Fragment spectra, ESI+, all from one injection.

{"spectrum": "F1", "precursor_mz": 534.2521, "data": [[412.2399,2],[448.2167,22,"C20H34NO10+ (C4H6O2 lost)"],[449.2189,6],[450.2145,9],[476.2367,2],[477.2343,3,"C22H37O11+ (C2H3NO lost)"],[532.2782,3],[532.3396,3],[534.2531,100,"precursor"]]}
ID: Tentative composition C24H40NO12+. Another ion of the same compound would help confirm this. It comes off at 521 s.

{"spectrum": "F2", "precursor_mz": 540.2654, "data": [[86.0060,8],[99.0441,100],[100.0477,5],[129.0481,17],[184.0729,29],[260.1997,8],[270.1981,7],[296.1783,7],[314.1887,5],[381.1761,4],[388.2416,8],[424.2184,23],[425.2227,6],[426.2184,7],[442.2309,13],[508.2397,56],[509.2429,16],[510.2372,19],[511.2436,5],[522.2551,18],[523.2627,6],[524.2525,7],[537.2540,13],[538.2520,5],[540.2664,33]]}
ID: Precursor loses H2O to 522.2551, CH4O to 508.2397. Low-mass fragments fit 99.0441 C5H7O2+. It comes off at 521 s.

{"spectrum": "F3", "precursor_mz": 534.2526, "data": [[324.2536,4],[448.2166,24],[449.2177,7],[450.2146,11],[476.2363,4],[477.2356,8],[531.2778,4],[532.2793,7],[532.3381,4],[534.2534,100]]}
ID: Tentative composition C24H40NO12+. Another ion of the same compound would help confirm this. It comes off at 523 s.

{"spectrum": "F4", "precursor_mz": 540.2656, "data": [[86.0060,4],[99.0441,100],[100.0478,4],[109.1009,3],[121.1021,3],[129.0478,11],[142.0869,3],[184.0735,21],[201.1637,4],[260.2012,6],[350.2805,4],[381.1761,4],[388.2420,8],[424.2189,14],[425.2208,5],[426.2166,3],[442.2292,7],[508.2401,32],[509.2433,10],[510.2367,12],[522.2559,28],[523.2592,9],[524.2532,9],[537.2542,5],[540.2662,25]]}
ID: Precursor loses H2O to 522.2559, CH4O to 508.2401. Low-mass fragments fit 99.0441 C5H7O2+. It comes off at 523 s.

{"spectrum": "F5", "precursor_mz": 454.3288, "data": [[86.0967,16,"C5H12N+"],[104.1071,78,"C5H14NO+"],[105.1104,4],[124.9998,23,"C2H6O4P+"],[166.0626,5,"C5H13NO3P+"],[184.0733,39,"C5H15NO4P+"],[185.0764,2],[454.3292,100,"precursor"]]}
ID: Probably LPC O-14:0, C22H48NO6P, as [M+H]+. It comes off at 527 s.

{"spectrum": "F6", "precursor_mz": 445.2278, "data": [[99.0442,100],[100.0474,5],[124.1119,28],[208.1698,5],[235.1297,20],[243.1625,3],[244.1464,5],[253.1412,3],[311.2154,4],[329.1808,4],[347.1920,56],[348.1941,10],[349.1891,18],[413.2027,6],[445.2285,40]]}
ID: Low-mass fragments fit 124.1119 C8H14N+, 99.0442 C5H7O2+. It comes off at 529 s.

{"spectrum": "F7", "precursor_mz": 454.3286, "data": [[86.0966,17,"C5H12N+"],[104.1070,71,"C5H14NO+"],[105.1103,5],[124.9997,22,"C2H6O4P+"],[166.0625,6,"C5H13NO3P+"],[184.0730,35,"C5H15NO4P+"],[185.0764,2],[454.3289,100,"precursor"]]}
ID: Probably LPC O-14:0, C22H48NO6P, as [M+H]+. It comes off at 530 s.

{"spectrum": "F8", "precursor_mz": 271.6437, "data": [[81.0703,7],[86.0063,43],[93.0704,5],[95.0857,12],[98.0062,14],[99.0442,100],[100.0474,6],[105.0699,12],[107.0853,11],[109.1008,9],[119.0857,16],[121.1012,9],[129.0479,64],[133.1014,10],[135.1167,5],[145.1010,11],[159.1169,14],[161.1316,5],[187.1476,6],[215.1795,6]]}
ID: Unassigned. It comes off at 534 s.

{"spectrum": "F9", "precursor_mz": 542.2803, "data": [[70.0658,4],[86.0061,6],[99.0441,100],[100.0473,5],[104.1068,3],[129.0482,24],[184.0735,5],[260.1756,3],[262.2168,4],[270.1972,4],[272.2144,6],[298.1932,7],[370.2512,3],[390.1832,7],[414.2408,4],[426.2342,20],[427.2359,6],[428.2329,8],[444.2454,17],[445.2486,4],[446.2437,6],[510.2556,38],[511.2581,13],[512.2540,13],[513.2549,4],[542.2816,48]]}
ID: Precursor loses CH4O to 510.2556. Low-mass fragments fit 99.0441 C5H7O2+. It comes off at 535 s.

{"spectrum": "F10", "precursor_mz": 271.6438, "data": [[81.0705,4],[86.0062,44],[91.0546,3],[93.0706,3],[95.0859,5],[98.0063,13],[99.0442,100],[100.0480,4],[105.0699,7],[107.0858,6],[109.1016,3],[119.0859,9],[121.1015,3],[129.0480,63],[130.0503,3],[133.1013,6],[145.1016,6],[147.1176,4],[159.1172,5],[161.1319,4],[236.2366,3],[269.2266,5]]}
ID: No annotation. It comes off at 538 s.

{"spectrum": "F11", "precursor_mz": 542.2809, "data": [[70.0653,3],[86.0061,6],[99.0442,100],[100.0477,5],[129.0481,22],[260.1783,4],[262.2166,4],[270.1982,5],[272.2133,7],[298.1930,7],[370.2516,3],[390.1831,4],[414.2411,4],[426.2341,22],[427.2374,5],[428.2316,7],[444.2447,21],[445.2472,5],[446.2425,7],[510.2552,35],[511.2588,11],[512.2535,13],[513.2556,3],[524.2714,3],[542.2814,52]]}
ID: Precursor loses CH4O to 510.2552. Low-mass fragments fit 99.0442 C5H7O2+. It comes off at 538 s.

{"spectrum": "F12", "precursor_mz": 300.2894, "data": [[93.0696,5,"C7H9+"],[95.0852,6,"C7H11+"],[105.0699,5,"C8H9+"],[107.0852,5,"C8H11+"],[109.1008,4,"C8H13+"],[123.0438,8],[145.1009,4],[253.1958,4],[270.2787,6,"C17H36NO+ (CH2O lost)"],[280.2634,18],[281.2670,6],[282.2789,12,"C18H36NO+ (H2O lost)"],[300.2897,100,"precursor"]]}
ID: Composition C18H38NO2+; not identified further. It comes off at 538 s.

{"spectrum": "F13", "precursor_mz": 478.3285, "data": [[86.0967,14,"C5H12N+"],[104.1071,80,"C5H14NO+"],[105.1107,4],[124.9998,22,"C2H6O4P+"],[166.0628,5,"C5H13NO3P+"],[184.0732,35,"C5H15NO4P+"],[478.3293,100,"precursor"]]}
ID: Probably LPC O-16:2, C24H48NO6P, as [M+H]+. It comes off at 538 s.

{"spectrum": "F14", "precursor_mz": 478.3288, "data": [[86.0968,21,"C5H12N+"],[104.1071,95,"C5H14NO+"],[105.1107,5],[124.9997,27,"C2H6O4P+"],[166.0630,6,"C5H13NO3P+"],[184.0732,43,"C5H15NO4P+"],[478.3295,100,"precursor"]]}
ID: Probably LPC O-16:2, C24H48NO6P, as [M+H]+. It comes off at 539 s.

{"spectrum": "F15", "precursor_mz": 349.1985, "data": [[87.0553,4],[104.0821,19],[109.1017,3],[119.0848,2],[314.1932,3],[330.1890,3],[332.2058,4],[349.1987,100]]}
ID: Low-mass fragments fit 119.0848 C9H11+, 109.1017 C8H13+, 104.0821 C3H10N3O+, 87.0553 C3H7N2O+. It comes off at 540 s.

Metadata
Sample origin: Callyspongia (sponge)
Study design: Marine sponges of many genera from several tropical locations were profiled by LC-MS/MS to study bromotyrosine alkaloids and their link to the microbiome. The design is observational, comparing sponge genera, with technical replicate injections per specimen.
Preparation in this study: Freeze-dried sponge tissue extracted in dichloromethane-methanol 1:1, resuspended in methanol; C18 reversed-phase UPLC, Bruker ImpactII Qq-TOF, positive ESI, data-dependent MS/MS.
Extract: dichloromethane-methanol (1:1)
Method: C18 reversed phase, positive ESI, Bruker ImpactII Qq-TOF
Material: frozen sponge tissue
Setting: Solomon Islands
Study: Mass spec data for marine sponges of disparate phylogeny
Keywords: Marine sponge, Natural products
Repository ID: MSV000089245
